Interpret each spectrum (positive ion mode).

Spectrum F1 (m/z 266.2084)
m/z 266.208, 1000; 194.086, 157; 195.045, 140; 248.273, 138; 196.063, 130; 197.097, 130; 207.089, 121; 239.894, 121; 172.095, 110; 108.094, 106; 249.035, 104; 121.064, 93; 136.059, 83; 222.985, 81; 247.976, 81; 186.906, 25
Ion formula C14H29NNaO2+; adduct and structure open. Another ion of the same compound would help confirm this. RT = 5.5 min

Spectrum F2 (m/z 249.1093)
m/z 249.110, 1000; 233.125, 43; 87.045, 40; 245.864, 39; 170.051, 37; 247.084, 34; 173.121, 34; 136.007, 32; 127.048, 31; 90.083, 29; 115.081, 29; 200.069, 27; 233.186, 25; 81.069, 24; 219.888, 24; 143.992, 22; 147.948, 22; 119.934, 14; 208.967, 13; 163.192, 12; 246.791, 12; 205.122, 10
Ion formula probably C12H18NaO4+. Another ion of the same compound would help confirm this. RT = 5.3 min

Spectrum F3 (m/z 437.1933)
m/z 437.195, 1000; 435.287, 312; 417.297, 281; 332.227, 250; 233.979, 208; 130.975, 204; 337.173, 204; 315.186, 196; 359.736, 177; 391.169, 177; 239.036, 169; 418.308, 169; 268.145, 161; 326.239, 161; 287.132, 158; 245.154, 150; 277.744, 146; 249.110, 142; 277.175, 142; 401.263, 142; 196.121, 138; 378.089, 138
Ion formula probably C24H30NaO6+. Another ion of the same compound would help confirm this. Much of the strong signal is not assigned to this ion. RT = 5.4 min

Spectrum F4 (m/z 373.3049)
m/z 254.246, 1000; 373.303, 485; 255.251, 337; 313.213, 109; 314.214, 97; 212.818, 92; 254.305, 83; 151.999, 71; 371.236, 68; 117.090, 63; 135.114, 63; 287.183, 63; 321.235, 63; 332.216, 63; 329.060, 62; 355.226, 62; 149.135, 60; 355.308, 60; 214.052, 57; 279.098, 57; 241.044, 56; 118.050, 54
Ion formula probably C20H41N2O4+. Estimated probability 0.57. RT = 5.3 min.
Peak assignments: 117.090 C6H13O2+; 118.050 C4H8NO3+; 135.114 C5H15N2O2+; 254.246 C16H32NO+; 373.303 C20H41N2O4+ precursor
Structure candidates for C20H40N2O4 [M+H]+, most likely first: CCCCCCCCCCCCCC(=O)NCCN(CCO)CC(=O)O 0.38; none of these 0.62

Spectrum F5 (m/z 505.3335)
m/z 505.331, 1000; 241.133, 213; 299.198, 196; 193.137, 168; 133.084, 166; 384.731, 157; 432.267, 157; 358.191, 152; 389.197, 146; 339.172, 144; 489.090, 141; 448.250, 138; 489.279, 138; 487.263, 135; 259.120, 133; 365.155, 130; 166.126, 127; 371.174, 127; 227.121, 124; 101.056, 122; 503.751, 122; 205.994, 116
Ion formula probably C24H50NaO9+. Another ion of the same compound would help confirm this. Much of the strong signal is not assigned to this ion. RT = 4.6 min

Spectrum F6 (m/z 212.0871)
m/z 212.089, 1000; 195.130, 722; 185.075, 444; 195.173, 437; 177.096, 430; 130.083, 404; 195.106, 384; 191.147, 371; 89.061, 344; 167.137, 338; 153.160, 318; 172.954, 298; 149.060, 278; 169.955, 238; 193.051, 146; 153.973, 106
Mass differences fit HCN to 185.075. RT = 5.0 min

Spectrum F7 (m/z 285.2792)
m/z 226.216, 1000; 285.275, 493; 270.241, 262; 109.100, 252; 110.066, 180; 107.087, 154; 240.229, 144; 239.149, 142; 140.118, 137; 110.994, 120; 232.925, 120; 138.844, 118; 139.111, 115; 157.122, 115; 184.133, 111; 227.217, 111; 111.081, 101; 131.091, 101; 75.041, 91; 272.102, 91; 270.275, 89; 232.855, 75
Ion formula probably C18H37O2+. A better scan would help confirm this. Much of the strong signal is not assigned to this ion. RT = 4.6 min

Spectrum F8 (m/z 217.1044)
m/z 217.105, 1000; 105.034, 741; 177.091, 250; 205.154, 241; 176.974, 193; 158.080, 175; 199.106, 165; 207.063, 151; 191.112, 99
Ion formula probably C6H13N6O3+. A better scan would help confirm this. RT = 5.6 min

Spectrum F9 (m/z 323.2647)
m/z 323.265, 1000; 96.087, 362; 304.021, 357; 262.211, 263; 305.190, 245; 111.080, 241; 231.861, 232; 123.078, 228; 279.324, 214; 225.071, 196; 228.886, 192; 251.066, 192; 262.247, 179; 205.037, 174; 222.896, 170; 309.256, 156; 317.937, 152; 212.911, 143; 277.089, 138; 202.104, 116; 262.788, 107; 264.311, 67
Ion formula C17H36N2NaO2+; adduct and structure open. Another ion of the same compound would help confirm this. Much of the strong signal is not assigned to this ion. RT = 4.8 min

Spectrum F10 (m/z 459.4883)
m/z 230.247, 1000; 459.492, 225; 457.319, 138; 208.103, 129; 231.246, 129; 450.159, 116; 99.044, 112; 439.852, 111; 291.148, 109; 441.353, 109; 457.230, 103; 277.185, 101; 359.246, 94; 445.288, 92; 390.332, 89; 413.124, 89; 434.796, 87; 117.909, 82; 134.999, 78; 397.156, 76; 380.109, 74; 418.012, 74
Ion formula probably C28H63N2O2+. A better scan would help confirm this. RT = 5.1 min

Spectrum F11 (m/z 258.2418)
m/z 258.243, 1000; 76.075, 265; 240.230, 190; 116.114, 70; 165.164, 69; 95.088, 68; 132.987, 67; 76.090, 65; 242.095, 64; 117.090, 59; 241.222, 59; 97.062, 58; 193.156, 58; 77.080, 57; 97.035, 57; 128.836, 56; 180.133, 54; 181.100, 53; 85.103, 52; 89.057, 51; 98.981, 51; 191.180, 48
C15H32NO2+; most likely C15H31NO2 as [M+H]+. No structure assigned. RT = 5.7 min

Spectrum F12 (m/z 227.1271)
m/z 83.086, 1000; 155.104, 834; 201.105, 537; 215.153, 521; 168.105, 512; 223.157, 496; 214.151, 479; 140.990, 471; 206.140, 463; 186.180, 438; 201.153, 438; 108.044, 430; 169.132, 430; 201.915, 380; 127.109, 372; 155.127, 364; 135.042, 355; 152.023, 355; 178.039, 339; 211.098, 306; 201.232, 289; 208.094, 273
Ion formula probably C12H19O4+. A better scan would help confirm this. Much of the strong signal is not assigned to this ion. RT = 5.3 min

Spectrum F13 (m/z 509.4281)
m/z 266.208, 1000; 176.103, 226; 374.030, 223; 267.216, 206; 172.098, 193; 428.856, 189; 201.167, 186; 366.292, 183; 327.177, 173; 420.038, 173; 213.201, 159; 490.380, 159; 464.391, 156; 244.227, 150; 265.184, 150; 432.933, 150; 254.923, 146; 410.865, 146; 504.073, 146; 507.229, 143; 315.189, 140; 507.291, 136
Ion formula C28H58N2NaO4+; adduct and structure open. Another ion of the same compound would help confirm this. Much of the strong signal is not assigned to this ion. RT = 5.5 min

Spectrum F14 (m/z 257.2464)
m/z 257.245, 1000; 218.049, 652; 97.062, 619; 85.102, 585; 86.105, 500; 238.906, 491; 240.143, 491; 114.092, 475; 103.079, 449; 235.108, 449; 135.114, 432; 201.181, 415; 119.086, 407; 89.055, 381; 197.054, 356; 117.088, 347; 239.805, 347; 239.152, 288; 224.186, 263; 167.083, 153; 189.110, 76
Ion formula probably C16H33O2+. A better scan would help confirm this. Much of the strong signal is not assigned to this ion. RT = 5.1 min

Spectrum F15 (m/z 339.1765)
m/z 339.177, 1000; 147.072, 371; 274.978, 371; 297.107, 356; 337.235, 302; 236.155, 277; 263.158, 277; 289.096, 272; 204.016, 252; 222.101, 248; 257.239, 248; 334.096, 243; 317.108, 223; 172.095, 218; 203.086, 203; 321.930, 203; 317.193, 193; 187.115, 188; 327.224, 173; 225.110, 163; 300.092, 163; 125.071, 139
Ion formula probably C16H28NaO6+. Another ion of the same compound would help confirm this. Much of the strong signal is not assigned to this ion. RT = 4.7 min

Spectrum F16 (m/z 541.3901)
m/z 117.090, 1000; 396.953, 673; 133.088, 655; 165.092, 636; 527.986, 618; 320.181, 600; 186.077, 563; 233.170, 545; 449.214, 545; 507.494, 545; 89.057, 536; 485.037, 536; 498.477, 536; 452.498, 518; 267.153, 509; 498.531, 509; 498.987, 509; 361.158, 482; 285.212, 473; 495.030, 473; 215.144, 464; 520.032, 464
Ion formula probably C27H57O10+. A better scan would help confirm this. Much of the strong signal is not assigned to this ion. RT = 4.9 min

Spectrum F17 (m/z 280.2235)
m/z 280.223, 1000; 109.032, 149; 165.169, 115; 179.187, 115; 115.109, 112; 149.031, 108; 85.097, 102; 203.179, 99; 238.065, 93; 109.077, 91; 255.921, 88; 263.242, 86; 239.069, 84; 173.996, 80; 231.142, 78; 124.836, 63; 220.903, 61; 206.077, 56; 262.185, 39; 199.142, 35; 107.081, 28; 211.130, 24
Ion formula C15H31NNaO2+; adduct and structure open. Another ion of the same compound would help confirm this. RT = 5.7 min

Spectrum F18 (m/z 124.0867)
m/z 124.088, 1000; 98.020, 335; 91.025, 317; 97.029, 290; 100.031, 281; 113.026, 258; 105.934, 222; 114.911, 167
Ion formula probably C6H10N3+. A better scan would help confirm this. RT = 5.3 min

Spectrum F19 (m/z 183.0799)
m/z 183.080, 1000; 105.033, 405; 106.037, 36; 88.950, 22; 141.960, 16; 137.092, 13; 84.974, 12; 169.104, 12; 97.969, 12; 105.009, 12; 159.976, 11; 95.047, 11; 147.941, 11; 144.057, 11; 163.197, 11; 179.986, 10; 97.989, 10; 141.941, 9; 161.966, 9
Tentatively Benzophenone, O=C(c1ccccc1)c1ccccc1 (C13H10O, [M+H]+). Class: Benzene and substituted derivatives. A better scan would help confirm this. Estimated probability 0.70. RT = 5.2 min.
Peak assignments: 105.033 C7H5O+ (C6H6 lost); 183.080 C13H11O+ precursor
Structure candidates for C13H10O [M+H]+, most likely first: Benzophenone, O=C(c1ccccc1)c1ccccc1 0.70; 1-phenylhepta-3,5-diyn-1-one, CC#CC#CCC(=O)c1ccccc1 0.06; 2-cyclopenta-2,4-dien-1-ylidene-1-phenylethanone, O=C(C=C1C=CC=C1)c1ccccc1 0.04; C=C1C=CC=C1C(=O)c1ccccc1 (in silico) 0.03; none of these 0.17

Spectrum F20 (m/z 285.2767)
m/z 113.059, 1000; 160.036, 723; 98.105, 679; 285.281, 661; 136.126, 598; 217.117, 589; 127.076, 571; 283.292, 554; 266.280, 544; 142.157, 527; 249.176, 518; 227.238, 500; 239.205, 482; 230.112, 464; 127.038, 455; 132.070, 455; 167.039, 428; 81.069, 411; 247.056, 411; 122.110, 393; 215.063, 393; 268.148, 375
Ion formula probably C18H37O2+. A better scan would help confirm this. Much of the strong signal is not assigned to this ion. RT = 5.6 min

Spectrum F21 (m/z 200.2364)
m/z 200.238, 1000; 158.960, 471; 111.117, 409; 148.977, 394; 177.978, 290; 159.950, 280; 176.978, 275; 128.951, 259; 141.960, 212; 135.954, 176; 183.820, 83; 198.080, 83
Ion formula probably C13H30N+. A better scan would help confirm this. Much of the strong signal is not assigned to this ion. RT = 5.0 min

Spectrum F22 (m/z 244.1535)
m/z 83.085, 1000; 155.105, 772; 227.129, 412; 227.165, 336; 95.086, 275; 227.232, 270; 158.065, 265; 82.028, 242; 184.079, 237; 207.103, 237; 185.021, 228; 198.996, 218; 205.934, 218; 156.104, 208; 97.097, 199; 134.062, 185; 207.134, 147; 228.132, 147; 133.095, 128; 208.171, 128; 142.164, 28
Ion formula probably C12H22NO4+. Much of the strong signal is not assigned to this ion. RT = 5.3 min

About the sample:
Species: Homo sapiens
Mass spectrometer: maXis
Clinical group: healthy
Material: skin swab, Arm
Method: C18 positive ESI, maXis Q-TOF
Time: week 0
Treatment: personal products before study
Study: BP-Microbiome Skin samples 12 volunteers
